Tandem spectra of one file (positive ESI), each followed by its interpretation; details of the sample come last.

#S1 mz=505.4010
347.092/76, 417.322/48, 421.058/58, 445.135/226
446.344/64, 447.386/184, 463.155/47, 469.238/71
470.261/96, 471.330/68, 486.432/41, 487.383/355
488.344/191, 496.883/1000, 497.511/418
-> Best ion formula, uncertain: C30H53N2O4+. A better scan would help confirm this. Elutes at 1275 s.

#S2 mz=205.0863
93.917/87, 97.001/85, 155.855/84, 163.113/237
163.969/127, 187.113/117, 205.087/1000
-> Best ion formula, uncertain: C12H13O3+. A better scan would help confirm this. Elutes at 1277 s.

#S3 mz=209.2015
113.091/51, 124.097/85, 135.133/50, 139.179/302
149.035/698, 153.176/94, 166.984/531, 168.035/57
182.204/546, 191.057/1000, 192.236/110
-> Composition C13H25N2+; not identified further. A better scan would help confirm this. Much of the strong signal is not assigned to this ion. Elutes at 1282 s.

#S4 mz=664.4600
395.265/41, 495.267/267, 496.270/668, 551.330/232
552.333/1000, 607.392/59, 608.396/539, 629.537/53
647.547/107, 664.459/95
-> Best ion formula, uncertain: C42H64O4P+. What was isolated is the M+1 isotope of that ion. Elutes at 1282 s.

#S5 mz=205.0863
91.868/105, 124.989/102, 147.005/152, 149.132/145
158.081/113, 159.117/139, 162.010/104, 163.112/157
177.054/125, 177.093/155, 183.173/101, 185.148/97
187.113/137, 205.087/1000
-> Composition C12H13O3+; not identified further. A better scan would help confirm this. Elutes at 1288 s.

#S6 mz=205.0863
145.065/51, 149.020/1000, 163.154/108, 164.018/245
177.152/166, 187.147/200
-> Best ion formula, uncertain: C12H13O3+. A better scan would help confirm this. Much of the strong signal is not assigned to this ion. Elutes at 1289 s.

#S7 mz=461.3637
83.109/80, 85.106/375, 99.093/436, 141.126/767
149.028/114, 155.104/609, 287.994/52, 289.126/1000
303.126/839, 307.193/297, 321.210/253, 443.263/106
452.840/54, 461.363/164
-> Best ion formula, uncertain: C29H49O4+. A better scan would help confirm this. Much of the strong signal is not assigned to this ion. Elutes at 1291 s.

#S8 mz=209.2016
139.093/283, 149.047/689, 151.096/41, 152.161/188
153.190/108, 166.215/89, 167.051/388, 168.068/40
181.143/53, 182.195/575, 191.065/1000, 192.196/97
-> Composition C13H25N2+; not identified further. A better scan would help confirm this. Much of the strong signal is not assigned to this ion. Elutes at 1292 s.

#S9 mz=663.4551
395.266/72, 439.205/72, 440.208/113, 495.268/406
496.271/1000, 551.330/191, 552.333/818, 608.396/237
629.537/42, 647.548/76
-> Likely Tris(2,4-di-tert-butylphenyl)phosphate, CC(C)(C)c1ccc(OP(=O)(Oc2ccc(C(C)(C)C)cc2C(C)(C)C)Oc2ccc(C(C)(C)C)cc2C(C)(C)C)c(C(C)(C)C)c1 (C42H63O4P, [M+H]+). Elutes at 1296 s.

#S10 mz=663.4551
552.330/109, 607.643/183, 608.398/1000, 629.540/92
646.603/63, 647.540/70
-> Likely Tris(2,4-di-tert-butylphenyl)phosphate, CC(C)(C)c1ccc(OP(=O)(Oc2ccc(C(C)(C)C)cc2C(C)(C)C)Oc2ccc(C(C)(C)C)cc2C(C)(C)C)c(C(C)(C)C)c1 (C42H63O4P, [M+H]+). Likely class: Organic phosphoric acids and derivatives. A better scan would help confirm this. (p = 0.77). Elutes at 1297 s.
Ranked candidates for C42H63O4P [M+H]+: 0.77 Tris(2,4-di-tert-butylphenyl)phosphate, CC(C)(C)c1ccc(OP(=O)(Oc2ccc(C(C)(C)C)cc2C(C)(C)C)Oc2ccc(C(C)(C)C)cc2C(C)(C)C)c(C(C)(C)C)c1; 0.23 something else

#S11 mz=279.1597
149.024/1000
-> Ion C16H23O4+, likely [M+H]+ of C16H22O4; structure open. (p = 0.87). Elutes at 1298 s.
Ranked candidates for C16H22O4 [M+H]+: 0.30 Dibutyl phthalate, CCCCOC(=O)c1ccccc1C(=O)OCCCC; 0.05 Diisobutyl phthalate, CC(C)COC(=O)c1ccccc1C(=O)OCC(C)C; 0.05 Octyl hydrogen phthalate, CCCCCCCCOC(=O)c1ccccc1C(=O)O; 0.60 something else
Peaks: m/z 149.024 C8H5O3+

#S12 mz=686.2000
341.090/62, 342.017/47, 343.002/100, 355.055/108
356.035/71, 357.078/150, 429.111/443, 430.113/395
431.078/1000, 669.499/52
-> Likely siloxane background ion. A better scan would help confirm this. (p = 0.93). Elutes at 1299 s.

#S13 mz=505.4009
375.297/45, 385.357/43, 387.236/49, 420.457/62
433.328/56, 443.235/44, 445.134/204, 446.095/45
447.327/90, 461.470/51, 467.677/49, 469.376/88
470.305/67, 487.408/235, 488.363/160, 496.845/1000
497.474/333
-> Best ion formula, uncertain: C30H53N2O4+. A better scan would help confirm this. Much of the strong signal is not assigned to this ion. Elutes at 1302 s.

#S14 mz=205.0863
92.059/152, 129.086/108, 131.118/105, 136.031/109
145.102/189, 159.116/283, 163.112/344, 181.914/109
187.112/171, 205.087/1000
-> Best ion formula, uncertain: C12H13O3+. A better scan would help confirm this. Elutes at 1303 s.

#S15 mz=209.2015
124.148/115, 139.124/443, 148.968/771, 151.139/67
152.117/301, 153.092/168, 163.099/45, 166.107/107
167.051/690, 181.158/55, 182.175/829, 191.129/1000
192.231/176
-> Composition C13H25N2+; not identified further. A better scan would help confirm this. Much of the strong signal is not assigned to this ion. Elutes at 1305 s.

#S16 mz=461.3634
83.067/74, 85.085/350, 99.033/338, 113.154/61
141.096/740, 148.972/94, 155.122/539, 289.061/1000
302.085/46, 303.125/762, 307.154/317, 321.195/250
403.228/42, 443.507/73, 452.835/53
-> Best ion formula, uncertain: C29H49O4+. A better scan would help confirm this. Much of the strong signal is not assigned to this ion. Elutes at 1307 s.

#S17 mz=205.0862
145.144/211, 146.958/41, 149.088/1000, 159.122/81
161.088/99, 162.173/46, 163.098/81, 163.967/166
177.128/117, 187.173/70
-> Best ion formula, uncertain: C12H13O3+. A better scan would help confirm this. Much of the strong signal is not assigned to this ion. Elutes at 1313 s.

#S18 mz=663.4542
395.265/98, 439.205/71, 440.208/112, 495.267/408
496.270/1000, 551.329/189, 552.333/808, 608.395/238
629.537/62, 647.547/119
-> Tentatively Tris(2,4-di-tert-butylphenyl)phosphate, CC(C)(C)c1ccc(OP(=O)(Oc2ccc(C(C)(C)C)cc2C(C)(C)C)Oc2ccc(C(C)(C)C)cc2C(C)(C)C)c(C(C)(C)C)c1 (C42H63O4P, [M+H]+). Elutes at 1315 s.

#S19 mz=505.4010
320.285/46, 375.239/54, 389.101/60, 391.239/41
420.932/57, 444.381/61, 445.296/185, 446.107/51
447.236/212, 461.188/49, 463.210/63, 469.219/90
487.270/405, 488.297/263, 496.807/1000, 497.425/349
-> Best ion formula, uncertain: C30H53N2O4+. A better scan would help confirm this. Much of the strong signal is not assigned to this ion. Elutes at 1319 s.

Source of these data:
MS platform: LTQ Velos ETD
Method: LC-MS/MS lipidomics, positive mode
Run type: blank
Study: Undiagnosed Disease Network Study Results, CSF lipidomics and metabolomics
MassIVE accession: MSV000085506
